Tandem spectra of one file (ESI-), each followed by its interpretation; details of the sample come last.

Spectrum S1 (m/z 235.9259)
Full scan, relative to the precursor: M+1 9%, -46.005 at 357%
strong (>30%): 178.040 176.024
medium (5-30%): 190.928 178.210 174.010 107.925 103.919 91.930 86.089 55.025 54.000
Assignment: Likely inorganic or metal-containing ion. This scan alone may not settle the call. Elutes at 10.5 min. Collision energy 21.5.

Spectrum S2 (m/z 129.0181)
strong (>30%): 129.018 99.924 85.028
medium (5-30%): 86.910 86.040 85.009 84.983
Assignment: Likely inorganic or metal-containing ion. This scan alone may not settle the call. The spectrum may be mixed. Elutes at 10.5 min. Collision energy 21.5.

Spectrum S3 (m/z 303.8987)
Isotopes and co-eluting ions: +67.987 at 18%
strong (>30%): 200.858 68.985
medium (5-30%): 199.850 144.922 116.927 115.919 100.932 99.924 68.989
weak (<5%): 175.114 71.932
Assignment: Likely inorganic or metal-containing ion. Elutes at 10.5 min. Collision energy 21.5.

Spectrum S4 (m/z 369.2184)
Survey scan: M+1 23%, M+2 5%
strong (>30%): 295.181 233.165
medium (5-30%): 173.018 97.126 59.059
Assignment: Best ion formula, uncertain: C22H29N2O3-. Elutes at 10.6 min. Collision energy 21.5.

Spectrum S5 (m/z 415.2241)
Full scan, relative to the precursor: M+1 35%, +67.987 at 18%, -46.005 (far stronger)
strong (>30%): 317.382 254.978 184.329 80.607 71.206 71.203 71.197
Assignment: Best ion formula, uncertain: C23H31N2O5-. This ion alone may not settle the call. Much of the strong signal is not assigned to this ion. Elutes at 10.6 min. Collision energy 21.5.

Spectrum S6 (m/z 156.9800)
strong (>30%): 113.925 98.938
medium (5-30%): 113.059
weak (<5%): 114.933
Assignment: Likely inorganic or metal-containing ion. Elutes at 10.6 min. Collision energy 21.5.

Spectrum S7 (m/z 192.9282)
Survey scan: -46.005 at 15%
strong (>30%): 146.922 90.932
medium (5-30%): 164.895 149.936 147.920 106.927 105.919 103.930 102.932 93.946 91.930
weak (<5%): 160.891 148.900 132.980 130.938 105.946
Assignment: Likely inorganic or metal-containing ion. Elutes at 10.6 min. Collision energy 21.5.

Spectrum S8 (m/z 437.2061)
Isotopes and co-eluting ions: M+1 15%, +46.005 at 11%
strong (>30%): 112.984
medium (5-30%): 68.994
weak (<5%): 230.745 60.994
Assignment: Best ion formula, uncertain: C23H30N2NaO5-. This ion alone may not settle the call. Elutes at 10.6 min. Collision energy 21.5.

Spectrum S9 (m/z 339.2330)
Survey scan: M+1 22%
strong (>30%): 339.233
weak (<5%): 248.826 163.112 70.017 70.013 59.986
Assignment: Ion formula C23H31O2-; adduct and structure open. This scan alone may not settle the call. Elutes at 10.7 min. Collision energy 21.5.

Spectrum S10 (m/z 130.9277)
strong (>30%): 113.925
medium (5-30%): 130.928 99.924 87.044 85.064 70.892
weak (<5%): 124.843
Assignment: Likely inorganic or metal-containing ion. The spectrum may be mixed. Elutes at 10.7 min. Collision energy 21.5.

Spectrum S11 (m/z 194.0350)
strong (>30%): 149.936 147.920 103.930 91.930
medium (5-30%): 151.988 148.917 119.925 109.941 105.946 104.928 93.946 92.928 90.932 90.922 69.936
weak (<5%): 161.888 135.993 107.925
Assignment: Likely inorganic or metal-containing ion. The spectrum may be mixed. Elutes at 10.7 min. Collision energy 21.5.

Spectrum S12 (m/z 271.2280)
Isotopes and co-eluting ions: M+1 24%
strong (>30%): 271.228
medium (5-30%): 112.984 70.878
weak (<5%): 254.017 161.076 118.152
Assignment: Best ion formula, uncertain: C16H31O3-. Elutes at 10.7 min. Collision energy 21.5.

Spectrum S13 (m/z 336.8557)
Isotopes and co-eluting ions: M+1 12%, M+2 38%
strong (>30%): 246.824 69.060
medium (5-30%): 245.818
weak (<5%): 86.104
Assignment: Likely inorganic or metal-containing ion. This scan alone may not settle the call. Elutes at 10.7 min. Collision energy 21.5.

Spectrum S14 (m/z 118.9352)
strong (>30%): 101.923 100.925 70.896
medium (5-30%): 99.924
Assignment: Likely inorganic or metal-containing ion. This scan alone may not settle the call. The spectrum may be mixed. Elutes at 10.7 min. Collision energy 21.5.

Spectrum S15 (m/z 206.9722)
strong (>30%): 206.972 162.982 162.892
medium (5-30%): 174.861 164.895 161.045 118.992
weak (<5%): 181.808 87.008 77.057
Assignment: Likely inorganic or metal-containing ion. The spectrum may be mixed. Elutes at 10.7 min. Collision energy 21.5.

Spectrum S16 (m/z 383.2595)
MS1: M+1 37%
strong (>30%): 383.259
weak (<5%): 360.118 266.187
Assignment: Best ion formula, uncertain: C25H35O3-. This scan alone may not settle the call. Elutes at 10.7 min. Collision energy 21.5.

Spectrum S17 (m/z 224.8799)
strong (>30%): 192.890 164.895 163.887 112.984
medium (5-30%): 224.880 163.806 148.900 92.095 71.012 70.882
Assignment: Likely inorganic or metal-containing ion. Elutes at 10.7 min. Collision energy 21.5.

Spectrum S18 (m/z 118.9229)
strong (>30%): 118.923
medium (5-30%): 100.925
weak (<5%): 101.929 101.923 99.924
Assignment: Likely inorganic or metal-containing ion. Elutes at 10.7 min. Collision energy 21.5.

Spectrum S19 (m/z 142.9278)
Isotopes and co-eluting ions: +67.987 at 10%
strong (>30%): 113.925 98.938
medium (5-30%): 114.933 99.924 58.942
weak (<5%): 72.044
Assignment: Likely inorganic or metal-containing ion. Elutes at 10.7 min. Collision energy 21.5.

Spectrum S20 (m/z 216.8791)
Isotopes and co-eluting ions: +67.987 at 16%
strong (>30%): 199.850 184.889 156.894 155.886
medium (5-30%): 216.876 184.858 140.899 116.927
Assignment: Likely inorganic or metal-containing ion. Elutes at 10.7 min. Collision energy 21.5.

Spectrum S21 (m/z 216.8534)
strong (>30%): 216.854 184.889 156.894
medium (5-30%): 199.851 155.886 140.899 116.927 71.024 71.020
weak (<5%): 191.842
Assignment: Likely inorganic or metal-containing ion. The spectrum may be mixed. Elutes at 10.7 min. Collision energy 21.5.

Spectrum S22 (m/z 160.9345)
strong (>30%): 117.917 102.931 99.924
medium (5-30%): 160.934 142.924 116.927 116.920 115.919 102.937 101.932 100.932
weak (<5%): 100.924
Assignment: Likely inorganic or metal-containing ion. The spectrum may be mixed. Elutes at 10.7 min. Collision energy 21.5.

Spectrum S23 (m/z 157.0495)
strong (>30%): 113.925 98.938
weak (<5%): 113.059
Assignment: Likely inorganic or metal-containing ion. The spectrum may be mixed. Elutes at 10.7 min. Collision energy 21.5.

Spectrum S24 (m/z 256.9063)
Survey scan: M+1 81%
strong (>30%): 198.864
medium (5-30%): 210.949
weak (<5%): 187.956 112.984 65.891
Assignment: Likely inorganic or metal-containing ion. Elutes at 10.7 min. Collision energy 21.5.

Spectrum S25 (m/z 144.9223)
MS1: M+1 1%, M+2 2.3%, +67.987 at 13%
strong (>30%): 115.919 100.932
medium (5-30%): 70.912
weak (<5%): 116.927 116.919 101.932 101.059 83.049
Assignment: Likely inorganic or metal-containing ion. Elutes at 10.7 min. Collision energy 21.5.

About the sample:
Sample origin: Solanum lycopersicum
MS platform: Thermo Q Exactive Plus Orbitrap
Preparation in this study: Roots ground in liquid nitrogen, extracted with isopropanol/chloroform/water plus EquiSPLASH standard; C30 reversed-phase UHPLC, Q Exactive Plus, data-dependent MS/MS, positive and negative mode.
Run details: extract: isopropanol/chloroform/methanol lipid extraction; material: roots; treatment: hypoxia (48 h waterlogging); strain: Moneymaker; method: C30 reversed phase, negative mode
Data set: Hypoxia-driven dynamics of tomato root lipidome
